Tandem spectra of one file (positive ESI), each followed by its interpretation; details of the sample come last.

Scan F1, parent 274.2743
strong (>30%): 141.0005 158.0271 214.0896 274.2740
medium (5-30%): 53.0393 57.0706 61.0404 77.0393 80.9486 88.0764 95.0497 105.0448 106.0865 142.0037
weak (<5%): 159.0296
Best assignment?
The ion is C16H36NO2+. Some main peaks are unassigned, so the spectrum may be mixed. Elutes at 16.4 min.

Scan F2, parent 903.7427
strong (>30%): 81.0706 [C6H9+] 95.0861 [C7H11+] 603.5321 [C37H72NaO4+] 604.5378 903.7399 [precursor]
medium (5-30%): 67.0549 [C5H7+] 69.0706 [C5H9+] 78.0983 83.0862 [C6H11+] 90.9774 93.0703 [C7H9+] 109.1015 [C8H13+] 121.0081 121.1017 [C9H13+] 123.1173 [C9H15+] 135.1173 [C10H15+] 216.9223 226.9522 318.8344 585.8085 605.5511 818.3281
Best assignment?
Ion formula probably C57H100NaO6+. Elutes at 16.5 min.

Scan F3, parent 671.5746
strong (>30%): 671.5734 [precursor]
medium (5-30%): 73.0295 [C3H5O2+] 89.0603 90.9773 303.2313
weak (<5%): 58.0360 59.0614 87.0448 [C4H7O2+] 109.1016 [C8H13+] 110.0164 154.0823 172.9804 193.9317 267.8644 369.3549 [C27H45+]
Identity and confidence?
Tentatively the lipid CE 18:2 (C45H76O2, [M+Na]+). A better scan would help confirm this. Estimated probability 0.67. Elutes at 16.4 min.

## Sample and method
Organism or sample type: Homo sapiens
Study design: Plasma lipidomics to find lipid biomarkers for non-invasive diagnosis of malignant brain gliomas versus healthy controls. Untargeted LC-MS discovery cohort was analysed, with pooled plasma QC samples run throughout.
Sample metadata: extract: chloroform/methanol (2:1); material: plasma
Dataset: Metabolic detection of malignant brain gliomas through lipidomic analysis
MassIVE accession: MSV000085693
